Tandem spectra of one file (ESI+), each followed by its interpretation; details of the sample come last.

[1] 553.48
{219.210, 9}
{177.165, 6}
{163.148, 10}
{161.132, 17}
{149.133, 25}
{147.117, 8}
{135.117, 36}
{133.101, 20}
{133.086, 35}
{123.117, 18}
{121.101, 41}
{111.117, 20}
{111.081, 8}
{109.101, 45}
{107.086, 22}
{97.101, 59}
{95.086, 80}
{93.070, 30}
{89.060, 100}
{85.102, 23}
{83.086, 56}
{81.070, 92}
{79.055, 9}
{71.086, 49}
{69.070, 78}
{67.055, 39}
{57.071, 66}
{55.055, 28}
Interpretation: Low-mass fragments fit 163.148 C12H19+, 161.132 C12H17+, 111.117 C8H15+, 111.081 C7H11O+, 109.101 C8H13+, 107.086 C8H11+, 97.101 C7H13+, 95.086 C7H11+, 93.070 C7H9+, 89.060 C4H9O2+, 85.102 C6H13+, 83.086 C6H11+, 81.070 C6H9+, 79.055 C6H7+, 71.086 C5H11+, 69.070 C5H9+, 67.055 C5H7+, 57.071 C4H9+, 55.055 C4H7+. Often a marker: 89.060 (polyethylene glycol unit); isomers are possible. It comes off at 8.7 min.

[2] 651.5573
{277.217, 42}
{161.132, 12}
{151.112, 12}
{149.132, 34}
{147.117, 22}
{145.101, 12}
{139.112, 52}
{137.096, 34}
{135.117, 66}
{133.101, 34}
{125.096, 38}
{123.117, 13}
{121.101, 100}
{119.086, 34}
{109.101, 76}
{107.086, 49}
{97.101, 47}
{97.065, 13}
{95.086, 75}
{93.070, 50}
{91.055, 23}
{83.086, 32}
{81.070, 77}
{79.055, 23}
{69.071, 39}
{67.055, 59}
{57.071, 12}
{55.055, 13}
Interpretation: Low-mass fragments fit 161.132 C12H17+, 151.112 C10H15O+, 145.101 C11H13+, 139.112 C9H15O+, 137.096 C9H13O+, 125.096 C8H13O+, 119.086 C9H11+, 109.101 C8H13+, 107.086 C8H11+, 97.101 C7H13+, 97.065 C6H9O+, 95.086 C7H11+, 93.070 C7H9+, 91.055 C7H7+, 83.086 C6H11+, 81.070 C6H9+, 79.055 C6H7+, 69.071 C5H9+, 67.055 C5H7+, 57.071 C4H9+, 55.055 C4H7+. Often a marker: 91.055 (benzyl or tropylium); isomers are possible. It comes off at 9.0 min.

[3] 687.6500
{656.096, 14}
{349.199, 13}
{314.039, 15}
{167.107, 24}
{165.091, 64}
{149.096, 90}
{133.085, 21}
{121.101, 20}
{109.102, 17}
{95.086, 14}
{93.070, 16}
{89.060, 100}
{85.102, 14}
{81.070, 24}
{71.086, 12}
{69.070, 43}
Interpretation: Low-mass fragments fit 109.102 C8H13+, 95.086 C7H11+, 93.070 C7H9+, 89.060 C4H9O2+, 85.102 C6H13+, 81.070 C6H9+, 71.086 C5H11+, 69.070 C5H9+. Often a marker: 89.060 (polyethylene glycol unit); isomers are possible. It comes off at 8.7 min.

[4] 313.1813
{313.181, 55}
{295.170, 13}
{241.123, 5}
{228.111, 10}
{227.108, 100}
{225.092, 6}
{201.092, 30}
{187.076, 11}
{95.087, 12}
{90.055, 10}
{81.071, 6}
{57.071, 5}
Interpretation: Low-mass fragments fit 90.055 C3H8NO2+, 81.071 C6H9+. It comes off at 8.8 min.

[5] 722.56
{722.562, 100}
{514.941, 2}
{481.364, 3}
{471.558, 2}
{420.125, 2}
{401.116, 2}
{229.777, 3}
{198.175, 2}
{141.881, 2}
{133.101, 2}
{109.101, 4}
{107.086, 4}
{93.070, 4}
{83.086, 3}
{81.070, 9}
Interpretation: Low-mass fragments fit 109.101 C8H13+, 107.086 C8H11+, 93.070 C7H9+, 83.086 C6H11+, 81.070 C6H9+. It comes off at 9.5 min.

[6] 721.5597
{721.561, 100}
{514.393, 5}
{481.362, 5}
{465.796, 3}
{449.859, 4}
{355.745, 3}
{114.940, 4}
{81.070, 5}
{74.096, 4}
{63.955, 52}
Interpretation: Low-mass fragments fit 81.070 C6H9+, 74.096 C4H12N+. It comes off at 9.5 min.

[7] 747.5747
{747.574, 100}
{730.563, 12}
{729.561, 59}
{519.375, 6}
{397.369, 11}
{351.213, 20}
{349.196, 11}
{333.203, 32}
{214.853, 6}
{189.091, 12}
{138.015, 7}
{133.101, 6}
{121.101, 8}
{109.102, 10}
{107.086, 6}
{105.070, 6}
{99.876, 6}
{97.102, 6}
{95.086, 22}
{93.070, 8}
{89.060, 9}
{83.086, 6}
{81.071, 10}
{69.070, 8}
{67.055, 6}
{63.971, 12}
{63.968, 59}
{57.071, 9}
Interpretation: Low-mass fragments fit 109.102 C8H13+, 107.086 C8H11+, 105.070 C8H9+, 97.102 C7H13+, 95.086 C7H11+, 93.070 C7H9+, 89.060 C4H9O2+, 83.086 C6H11+, 81.071 C6H9+, 69.070 C5H9+, 67.055 C5H7+, 57.071 C4H9+. Often a marker: 89.060 (polyethylene glycol unit); isomers are possible. It comes off at 9.5 min.

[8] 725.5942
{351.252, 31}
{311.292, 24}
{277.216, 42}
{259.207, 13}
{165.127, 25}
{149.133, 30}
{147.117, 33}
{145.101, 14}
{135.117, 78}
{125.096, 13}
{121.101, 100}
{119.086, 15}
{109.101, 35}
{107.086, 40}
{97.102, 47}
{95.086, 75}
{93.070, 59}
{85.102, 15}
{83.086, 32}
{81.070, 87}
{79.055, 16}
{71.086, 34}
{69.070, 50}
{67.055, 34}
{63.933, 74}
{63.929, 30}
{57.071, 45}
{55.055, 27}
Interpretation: Low-mass fragments fit 145.101 C11H13+, 125.096 C8H13O+, 119.086 C9H11+, 109.101 C8H13+, 107.086 C8H11+, 97.102 C7H13+, 95.086 C7H11+, 93.070 C7H9+, 85.102 C6H13+, 83.086 C6H11+, 81.070 C6H9+, 79.055 C6H7+, 71.086 C5H11+, 69.070 C5H9+, 67.055 C5H7+, 57.071 C4H9+. It comes off at 9.0 min.

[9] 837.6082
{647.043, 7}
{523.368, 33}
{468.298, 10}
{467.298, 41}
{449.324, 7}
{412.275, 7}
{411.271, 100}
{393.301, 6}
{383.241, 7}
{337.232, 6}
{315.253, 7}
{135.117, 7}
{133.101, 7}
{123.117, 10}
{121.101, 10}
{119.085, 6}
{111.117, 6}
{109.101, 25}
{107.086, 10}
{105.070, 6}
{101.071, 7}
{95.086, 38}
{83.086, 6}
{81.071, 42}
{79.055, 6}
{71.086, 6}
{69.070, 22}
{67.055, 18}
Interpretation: Low-mass fragments fit 119.085 C9H11+, 111.117 C8H15+, 109.101 C8H13+, 107.086 C8H11+, 105.070 C8H9+, 101.071 C4H9N2O+, 95.086 C7H11+, 83.086 C6H11+, 81.071 C6H9+, 79.055 C6H7+, 71.086 C5H11+, 69.070 C5H9+, 67.055 C5H7+. It comes off at 8.7 min.

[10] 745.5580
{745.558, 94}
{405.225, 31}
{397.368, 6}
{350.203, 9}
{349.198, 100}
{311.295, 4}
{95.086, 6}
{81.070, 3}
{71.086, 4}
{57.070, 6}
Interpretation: Low-mass fragments fit 95.086 C7H11+, 57.070 C4H9+. It comes off at 9.6 min.

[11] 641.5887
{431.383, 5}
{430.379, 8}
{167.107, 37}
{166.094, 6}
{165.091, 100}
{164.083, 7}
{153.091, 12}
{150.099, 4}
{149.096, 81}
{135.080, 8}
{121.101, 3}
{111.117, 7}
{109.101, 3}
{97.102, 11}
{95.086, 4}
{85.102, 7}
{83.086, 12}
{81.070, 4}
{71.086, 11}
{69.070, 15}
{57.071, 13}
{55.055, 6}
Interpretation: Low-mass fragments fit 149.096 C10H13O+, 135.080 C9H11O+, 111.117 C8H15+, 97.102 C7H13+, 85.102 C6H13+, 83.086 C6H11+, 71.086 C5H11+, 69.070 C5H9+, 57.071 C4H9+, 55.055 C4H7+. It comes off at 8.6 min.

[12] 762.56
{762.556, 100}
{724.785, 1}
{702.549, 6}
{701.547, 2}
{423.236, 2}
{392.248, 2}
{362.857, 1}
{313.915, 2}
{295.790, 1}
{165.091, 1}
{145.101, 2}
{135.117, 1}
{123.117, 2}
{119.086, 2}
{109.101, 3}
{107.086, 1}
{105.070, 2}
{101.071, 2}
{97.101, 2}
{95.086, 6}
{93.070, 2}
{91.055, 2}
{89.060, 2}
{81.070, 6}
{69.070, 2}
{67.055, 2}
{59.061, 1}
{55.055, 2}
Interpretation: Low-mass fragments fit 145.101 C11H13+, 119.086 C9H11+, 109.101 C8H13+, 105.070 C8H9+, 101.071 C4H9N2O+, 97.101 C7H13+, 95.086 C7H11+, 93.070 C7H9+, 91.055 C7H7+, 89.060 C4H9O2+, 81.070 C6H9+, 69.070 C5H9+, 67.055 C5H7+, 59.061 C2H7N2+. Often a marker: 91.055 (benzyl or tropylium), 89.060 (polyethylene glycol unit); isomers are possible. It comes off at 8.7 min.

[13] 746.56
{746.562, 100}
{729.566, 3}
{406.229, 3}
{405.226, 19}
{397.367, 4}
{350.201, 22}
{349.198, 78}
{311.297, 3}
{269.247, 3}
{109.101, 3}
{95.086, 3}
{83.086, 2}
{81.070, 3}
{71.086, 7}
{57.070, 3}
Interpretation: Low-mass fragments fit 71.086 C5H11+. It comes off at 9.5 min.

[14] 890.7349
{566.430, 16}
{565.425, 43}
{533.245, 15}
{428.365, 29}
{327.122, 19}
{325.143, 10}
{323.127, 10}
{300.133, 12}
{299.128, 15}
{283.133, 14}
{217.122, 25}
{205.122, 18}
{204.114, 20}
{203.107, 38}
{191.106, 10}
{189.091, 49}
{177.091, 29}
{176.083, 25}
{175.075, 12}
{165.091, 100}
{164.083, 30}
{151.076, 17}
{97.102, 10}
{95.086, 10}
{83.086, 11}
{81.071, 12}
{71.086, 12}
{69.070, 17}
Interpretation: Low-mass fragments fit 97.102 C7H13+, 95.086 C7H11+, 83.086 C6H11+, 81.071 C6H9+, 71.086 C5H11+, 69.070 C5H9+. It comes off at 9.5 min.

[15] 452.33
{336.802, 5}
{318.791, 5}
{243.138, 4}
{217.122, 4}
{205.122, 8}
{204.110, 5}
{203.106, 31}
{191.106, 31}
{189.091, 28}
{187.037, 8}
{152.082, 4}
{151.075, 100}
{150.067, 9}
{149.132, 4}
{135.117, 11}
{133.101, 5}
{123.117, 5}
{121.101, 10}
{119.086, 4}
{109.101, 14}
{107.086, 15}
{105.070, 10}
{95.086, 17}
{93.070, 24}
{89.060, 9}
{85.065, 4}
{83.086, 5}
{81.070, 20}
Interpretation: Low-mass fragments fit 109.101 C8H13+, 107.086 C8H11+, 105.070 C8H9+, 95.086 C7H11+, 93.070 C7H9+, 89.060 C4H9O2+, 81.070 C6H9+. It comes off at 9.8 min.

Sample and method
Species: Euphorbiaceae
MS platform: Q-Exactive Plus
Preparation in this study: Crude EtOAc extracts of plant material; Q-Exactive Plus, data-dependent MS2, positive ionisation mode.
Study design: A collection of crude ethyl acetate extracts from New Caledonian Euphorbiaceae plant species, profiled by untargeted LC-MS/MS for natural product discovery and molecular networking. Each run is a different plant sample, so there is no designed comparison between conditions.
Sample: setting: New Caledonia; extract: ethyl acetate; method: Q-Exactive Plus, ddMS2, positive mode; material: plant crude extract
Study: New Caledonian Euphorbiaceae part1
Accession: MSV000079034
